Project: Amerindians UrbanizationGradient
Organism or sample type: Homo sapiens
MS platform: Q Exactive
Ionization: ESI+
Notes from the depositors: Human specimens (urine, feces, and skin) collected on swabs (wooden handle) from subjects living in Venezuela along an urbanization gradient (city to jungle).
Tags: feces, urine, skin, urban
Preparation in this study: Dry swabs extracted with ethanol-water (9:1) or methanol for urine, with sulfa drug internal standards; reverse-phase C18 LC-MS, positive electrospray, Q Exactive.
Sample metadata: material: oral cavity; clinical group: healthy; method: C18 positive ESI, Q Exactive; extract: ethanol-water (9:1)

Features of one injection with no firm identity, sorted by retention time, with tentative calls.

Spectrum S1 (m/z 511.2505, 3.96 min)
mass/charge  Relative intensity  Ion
511.2500  100.0  precursor
267.1203  44.2  C12H20NaO5+
323.1465  17.4  C15H24NaO6+ (loss of C9H16O4)
125.0962  13.5
59.0497  12.0  C3H7O+
107.0856  7.6  C8H11+
189.1117  5.7  C9H17O4+
99.0445  5.7  C5H7O2+
97.1012  5.6  C7H13+
245.1378  5.1  C12H21O5+
95.0856  4.8  C7H11+
163.1111  4.7  C11H15O+
109.0649  4.7  C7H9O+
471.1899  4.7
143.1066  4.5  C8H15O2+
109.1013  4.3  C8H13+
153.0912  4.2  C9H13O2+
123.0806  4.2
Call: Ion formula probably C24H40NaO10+.

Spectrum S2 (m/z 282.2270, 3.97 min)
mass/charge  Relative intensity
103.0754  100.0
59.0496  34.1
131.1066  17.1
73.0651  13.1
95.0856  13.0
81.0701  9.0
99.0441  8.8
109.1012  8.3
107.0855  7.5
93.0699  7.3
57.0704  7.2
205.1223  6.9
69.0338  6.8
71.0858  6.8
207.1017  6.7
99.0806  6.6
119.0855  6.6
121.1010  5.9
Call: Small ions: 109.1012 C8H13+, 95.0856 C7H11+, 81.0701 C6H9+, 73.0651 C4H9O+, 71.0858 C5H11+, 69.0338 C4H5O+, 59.0496 C3H7O+, 57.0704 C4H9+.

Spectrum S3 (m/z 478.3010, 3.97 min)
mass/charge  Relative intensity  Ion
59.0497  100.0  C3H7O+
83.0494  18.7  C5H7O+
125.0961  12.9
227.1277  8.1  C12H19O4+
95.0857  8.0  C7H11+
101.0599  7.8  C5H9O2+
55.0548  7.8  C4H7+
107.0855  7.8  C8H11+
81.0702  7.2  C6H9+
99.0442  7.2  C5H7O2+
443.2657  6.1  C23H39O8+ (loss of H2O + NH3)
245.1379  6.1  C12H21O5+
93.0700  5.7  C7H9+
71.0495  5.6  C4H7O+
109.0649  5.4  C7H9O+
121.1011  5.3
97.1012  5.3  C7H13+
123.0805  5.0
Call: Ion C23H44NO9+, likely [M+NH4]+ of C23H40O9; structure open.

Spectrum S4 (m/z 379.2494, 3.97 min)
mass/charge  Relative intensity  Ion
361.2379  100.0  C22H33O4+ (loss of H2O)
125.0961  96.3
153.0912  85.9  C9H13O2+
209.1174  80.6  C12H17O3+ (loss of C10H18O2)
145.1012  75.5  C11H13+
107.0857  73.9  C8H11+
109.0649  72.4  C7H9O+
95.0856  68.4  C7H11+
81.0702  66.6  C6H9+
183.1020  63.4  C10H15O3+ (loss of C12H20O2)
379.2492  60.2  precursor
121.1012  59.5
111.0805  58.7  C7H11O+
109.1012  55.5  C8H13+
151.1118  55.3  C10H15O+
119.0856  53.8  C9H11+
133.1012  51.0
99.0441  49.9  C5H7O2+
Call: Ion C22H35O5+, likely [M+H]+ of C22H34O5; structure open.

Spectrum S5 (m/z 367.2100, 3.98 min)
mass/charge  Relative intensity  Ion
367.2102  100.0  precursor
99.0441  51.9  C5H7O2+
349.2007  26.1  C20H29O5+ (loss of H2O)
107.0857  24.6  C8H11+
205.1225  22.0  C13H17O2+ (loss of C7H14O4)
275.2002  20.5  C18H27O2+ (loss of C2H4O4)
95.0856  20.1  C7H11+
93.0698  19.4  C7H9+
81.0702  17.6  C6H9+
223.1330  17.2  C13H19O3+ (loss of C7H12O3)
109.0649  17.0  C7H9O+
125.0961  16.9
149.0965  16.6  C10H13O+
163.1119  15.1  C11H15O+
111.0805  14.8  C7H11O+
99.0805  14.2  C6H11O+
71.0494  14.1  C4H7O+
331.1909  14.1  C20H27O4+ (loss of 2 H2O)
Call: Ion formula probably C20H31O6+. This scan alone may not settle the call.

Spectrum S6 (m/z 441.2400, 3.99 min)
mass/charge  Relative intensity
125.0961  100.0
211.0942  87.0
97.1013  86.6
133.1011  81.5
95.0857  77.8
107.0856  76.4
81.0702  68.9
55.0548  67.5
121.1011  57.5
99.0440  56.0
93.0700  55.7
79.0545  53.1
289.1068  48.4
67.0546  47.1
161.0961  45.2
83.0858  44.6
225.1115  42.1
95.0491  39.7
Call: Small ions: 107.0856 C8H11+, 97.1013 C7H13+, 95.0857 C7H11+, 95.0491 C6H7O+, 93.0700 C7H9+, 83.0858 C6H11+, 81.0702 C6H9+, 79.0545 C6H7+, 67.0546 C5H7+, 55.0548 C4H7+.

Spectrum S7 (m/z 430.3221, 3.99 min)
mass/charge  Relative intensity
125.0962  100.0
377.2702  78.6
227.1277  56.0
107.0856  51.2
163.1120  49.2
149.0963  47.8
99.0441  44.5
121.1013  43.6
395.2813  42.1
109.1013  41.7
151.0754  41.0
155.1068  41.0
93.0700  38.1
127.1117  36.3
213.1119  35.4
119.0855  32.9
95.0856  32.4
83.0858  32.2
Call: Small ions: 163.1120 C11H15O+, 155.1068 C9H15O2+, 149.0963 C10H13O+, 119.0855 C9H11+, 109.1013 C8H13+, 107.0856 C8H11+, 99.0441 C5H7O2+, 95.0856 C7H11+, 93.0700 C7H9+, 83.0858 C6H11+.

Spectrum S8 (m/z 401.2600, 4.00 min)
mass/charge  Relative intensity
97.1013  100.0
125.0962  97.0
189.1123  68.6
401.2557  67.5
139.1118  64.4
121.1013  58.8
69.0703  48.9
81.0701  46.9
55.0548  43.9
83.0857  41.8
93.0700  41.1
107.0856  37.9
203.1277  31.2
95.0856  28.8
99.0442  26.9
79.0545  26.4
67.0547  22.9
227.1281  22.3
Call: Small ions: 107.0856 C8H11+, 99.0442 C5H7O2+, 97.1013 C7H13+, 95.0856 C7H11+, 93.0700 C7H9+, 83.0857 C6H11+, 81.0701 C6H9+, 79.0545 C6H7+, 69.0703 C5H9+, 67.0547 C5H7+, 55.0548 C4H7+.

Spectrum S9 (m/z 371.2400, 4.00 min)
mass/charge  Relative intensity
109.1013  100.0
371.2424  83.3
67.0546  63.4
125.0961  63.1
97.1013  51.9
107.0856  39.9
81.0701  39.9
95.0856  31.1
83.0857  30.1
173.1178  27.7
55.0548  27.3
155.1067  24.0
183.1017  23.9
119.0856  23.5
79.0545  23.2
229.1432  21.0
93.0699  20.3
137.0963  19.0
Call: Small ions: 173.1178 C9H17O3+, 137.0963 C9H13O+, 119.0856 C9H11+, 109.1013 C8H13+, 107.0856 C8H11+, 97.1013 C7H13+, 95.0856 C7H11+, 93.0699 C7H9+, 83.0857 C6H11+, 81.0701 C6H9+, 79.0545 C6H7+, 67.0546 C5H7+, 55.0548 C4H7+.

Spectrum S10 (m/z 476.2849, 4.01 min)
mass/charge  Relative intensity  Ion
125.0962  100.0
217.1437  85.5  C11H21O4+
227.1276  81.4  C12H19O4+
441.2485  79.2  C23H37O8+ (loss of H2O + NH3)
299.1485  75.6  C15H23O6+ (loss of C8H19NO3)
59.0497  75.3  C3H7O+
383.1646  64.0
97.1013  62.8  C7H13+
95.0856  58.6  C7H11+
133.1013  52.9
107.0856  50.5  C8H11+
245.1383  46.5  C12H21O5+
71.0495  39.7  C4H7O+
225.1122  36.2  C12H17O4+
189.1122  34.9  C9H17O4+
99.0441  34.3  C5H7O2+
415.2332  33.8  C21H35O8+ (loss of C2H7NO)
81.0700  33.3  C6H9+
Call: Ion C23H42NO9+, likely [M+NH4]+ of C23H38O9; structure open. This scan alone may not settle the call.

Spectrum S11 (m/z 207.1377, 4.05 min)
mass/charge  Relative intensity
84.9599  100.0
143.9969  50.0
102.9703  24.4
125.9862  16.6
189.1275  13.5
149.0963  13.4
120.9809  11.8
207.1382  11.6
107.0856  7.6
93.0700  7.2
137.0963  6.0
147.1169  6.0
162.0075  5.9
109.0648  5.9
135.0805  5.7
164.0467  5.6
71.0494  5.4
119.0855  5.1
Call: Ion C13H19O2+, likely [M+H]+ of C13H18O2; structure open. Much of the strong signal is not assigned to this ion.

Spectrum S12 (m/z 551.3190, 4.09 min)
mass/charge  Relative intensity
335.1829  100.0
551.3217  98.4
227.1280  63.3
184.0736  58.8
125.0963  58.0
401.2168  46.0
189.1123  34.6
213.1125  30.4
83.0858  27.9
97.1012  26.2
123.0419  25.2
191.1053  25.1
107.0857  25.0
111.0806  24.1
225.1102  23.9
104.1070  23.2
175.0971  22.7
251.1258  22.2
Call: Small ions: 111.0806 C7H11O+, 107.0857 C8H11+, 104.1070 C5H14NO+, 97.1012 C7H13+, 83.0858 C6H11+. Often a marker: 104.1070 (choline); isomers are possible.

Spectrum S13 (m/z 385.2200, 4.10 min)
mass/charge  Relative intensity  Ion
95.0856  100.0  C7H11+
125.0962  50.7
385.2204  47.7  precursor
83.0857  45.1  C6H11+
109.1013  44.3  C8H13+
97.1013  39.4  C7H13+
189.1123  34.6  C9H17O4+ (loss of C11H16O3)
67.0546  34.5  C5H7+
227.1278  30.0  C12H19O4+ (loss of C8H14O3)
111.0805  25.2  C7H11O+
107.0856  22.1  C8H11+
175.0970  21.7  C8H15O4+
55.0548  18.8  C4H7+
99.0441  17.4  C5H7O2+
81.0701  17.3  C6H9+
93.0700  15.0  C7H9+
213.1122  14.6  C11H17O4+ (loss of C9H16O3)
69.0702  12.2  C5H9+
Call: Ion formula probably C20H33O7+. This ion alone may not settle the call.

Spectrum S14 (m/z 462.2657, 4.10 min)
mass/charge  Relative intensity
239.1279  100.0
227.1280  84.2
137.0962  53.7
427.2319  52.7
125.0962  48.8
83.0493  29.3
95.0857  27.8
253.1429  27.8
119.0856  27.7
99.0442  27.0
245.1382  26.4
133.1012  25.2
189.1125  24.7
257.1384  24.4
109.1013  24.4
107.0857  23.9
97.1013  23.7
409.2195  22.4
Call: Small ions: 137.0962 C9H13O+, 119.0856 C9H11+, 109.1013 C8H13+, 107.0857 C8H11+, 99.0442 C5H7O2+, 97.1013 C7H13+, 95.0857 C7H11+, 83.0493 C5H7O+. Candidate ion formulas, none certain: C26H40NO4S+ 0.16.

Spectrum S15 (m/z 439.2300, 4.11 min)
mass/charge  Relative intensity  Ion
439.2296  100.0  precursor
227.1281  24.5  C12H19O4+
213.1122  23.3  C11H17O4+
149.0963  17.2  C10H13O+
107.0856  13.7  C8H11+
125.0962  13.6
163.1118  12.7  C11H15O+
83.0857  11.6  C6H11+
95.0856  11.2  C7H11+
209.1152  10.3  C10H18NaO3+
93.0700  9.8  C7H9+
121.1013  9.6
97.1013  9.0  C7H13+
81.0701  8.8  C6H9+
111.0805  7.8  C7H11O+
189.1124  7.3  C9H17O4+
195.0995  7.3  C9H16NaO3+
265.1413  6.9  C13H22NaO4+ (loss of C8H14O4)
Call: Ion formula probably C21H36NaO8+. This scan alone may not settle the call.
